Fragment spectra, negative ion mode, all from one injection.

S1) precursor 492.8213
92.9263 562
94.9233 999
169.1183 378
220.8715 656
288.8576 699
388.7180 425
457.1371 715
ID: Reads as inorganic or metal-containing ion. Retention 20.2 min. Collision energy 25.

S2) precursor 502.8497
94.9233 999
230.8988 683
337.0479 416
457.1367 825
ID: Reads as inorganic or metal-containing ion. A better scan would help confirm this. Retention 20.2 min. Collision energy 25.

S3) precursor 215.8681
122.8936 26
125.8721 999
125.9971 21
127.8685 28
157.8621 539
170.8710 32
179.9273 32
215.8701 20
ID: Reads as inorganic or metal-containing ion. Retention 20.2 min. Collision energy 25.

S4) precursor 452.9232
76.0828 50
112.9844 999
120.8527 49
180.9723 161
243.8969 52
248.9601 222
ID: Reads as inorganic or metal-containing ion. Retention 20.2 min. Collision energy 25.

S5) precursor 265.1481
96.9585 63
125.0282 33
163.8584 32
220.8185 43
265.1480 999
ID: Ion formula probably C12H25O4S-. Retention 20.2 min. Collision energy 25.

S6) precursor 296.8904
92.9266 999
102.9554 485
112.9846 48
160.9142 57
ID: Likely salt cluster ion: C3H3O6Cl2Na4-. A better scan would help confirm this. Retention 20.2 min. Collision energy 25.

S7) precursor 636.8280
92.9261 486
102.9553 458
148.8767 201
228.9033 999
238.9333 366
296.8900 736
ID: Reads as inorganic or metal-containing ion. Retention 20.2 min. Collision energy 25.

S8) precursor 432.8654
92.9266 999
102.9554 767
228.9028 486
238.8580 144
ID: Reads as inorganic or metal-containing ion. Retention 20.2 min. Collision energy 25.

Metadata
Organism or sample type: Homo sapiens
Mass spectrometer: Thermo Q Exactive Orbitrap
Run details: a blank or control run
Method: negative ion mode
Genotype: control shRNA (shNC)
Medium: DMEM with 10% fetal bovine serum
Material: renal cancer cells
Strain: RCC4
Extract: methanol-chloroform lipid extraction
Dataset: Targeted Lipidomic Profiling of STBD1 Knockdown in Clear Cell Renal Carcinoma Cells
